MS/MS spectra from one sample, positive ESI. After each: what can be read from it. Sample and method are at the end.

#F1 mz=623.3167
over 60%: 443.289 [C22H45NaO5P+ (C5H8O7 lost)]
5 to 25%: 282.966 / 444.300 / 485.459 / 605.420
up to 5%: 381.390 / 606.373
What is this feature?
Tentatively the lipid LPI 18:0 (C27H53O12P, [M+Na]+). This scan alone may not settle the call. Estimated probability 0.69. Retention 1198 s.

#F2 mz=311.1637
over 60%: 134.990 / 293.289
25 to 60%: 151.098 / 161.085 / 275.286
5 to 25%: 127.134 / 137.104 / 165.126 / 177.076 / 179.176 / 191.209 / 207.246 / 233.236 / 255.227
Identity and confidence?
The ion is C20H23O3+. This scan alone may not settle the call. Some main peaks are unassigned, so the spectrum may be mixed. Retention 1225 s.

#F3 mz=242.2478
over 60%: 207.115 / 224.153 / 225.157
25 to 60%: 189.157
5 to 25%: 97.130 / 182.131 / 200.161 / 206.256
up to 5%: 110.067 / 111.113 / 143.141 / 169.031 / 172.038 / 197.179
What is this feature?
Ion formula probably C15H32NO+. Some main peaks are unassigned, so the spectrum may be mixed. Retention 1239 s.

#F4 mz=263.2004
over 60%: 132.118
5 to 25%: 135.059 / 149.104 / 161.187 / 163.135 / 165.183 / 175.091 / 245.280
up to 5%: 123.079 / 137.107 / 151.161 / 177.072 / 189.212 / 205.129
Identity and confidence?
The ion is C17H27O2+. This scan alone may not settle the call. Some main peaks are unassigned, so the spectrum may be mixed. Retention 1240 s.

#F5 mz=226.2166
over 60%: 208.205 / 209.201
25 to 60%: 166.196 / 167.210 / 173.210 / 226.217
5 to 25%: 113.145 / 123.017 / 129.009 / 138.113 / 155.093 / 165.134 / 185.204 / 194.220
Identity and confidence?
Ion formula probably C14H28NO+. Some main peaks are unassigned, so the spectrum may be mixed. Retention 1188 s.

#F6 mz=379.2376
over 60%: 362.236 [C24H30N2O+•]
25 to 60%: 250.056
5 to 25%: 360.765
Best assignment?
Ion C24H31N2O2+, likely [M+H]+ of C24H30N2O2; structure open. Estimated probability 0.71. Retention 1248 s.
Chance of each structure for C24H30N2O2 [M+H]+: doxapram, CCN1CC(CCN2CCOCC2)C(c2ccccc2)(c2ccccc2)C1=O: 11% | not listed: 89%

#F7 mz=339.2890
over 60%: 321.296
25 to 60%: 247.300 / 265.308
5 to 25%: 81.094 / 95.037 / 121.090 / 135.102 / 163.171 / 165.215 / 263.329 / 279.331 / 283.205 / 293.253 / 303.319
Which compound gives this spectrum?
The ion is C21H39O3+. This scan alone may not settle the call. Some main peaks are unassigned, so the spectrum may be mixed. Retention 1227 s.

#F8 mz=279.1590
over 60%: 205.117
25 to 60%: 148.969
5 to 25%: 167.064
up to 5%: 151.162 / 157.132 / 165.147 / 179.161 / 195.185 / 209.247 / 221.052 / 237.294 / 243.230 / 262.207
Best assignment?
Ion formula probably C16H23O4+. Some main peaks are unassigned, so the spectrum may be mixed. Retention 1207 s.

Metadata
Source: Homo sapiens
Mass spectrometer: LTQ Orbitrap Velos
Study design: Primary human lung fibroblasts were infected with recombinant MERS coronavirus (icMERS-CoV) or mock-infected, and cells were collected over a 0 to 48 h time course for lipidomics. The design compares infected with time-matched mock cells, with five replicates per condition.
Material: primary lung fibroblasts
Treatment: mock infection (no virus)
Time: 48 h
Method: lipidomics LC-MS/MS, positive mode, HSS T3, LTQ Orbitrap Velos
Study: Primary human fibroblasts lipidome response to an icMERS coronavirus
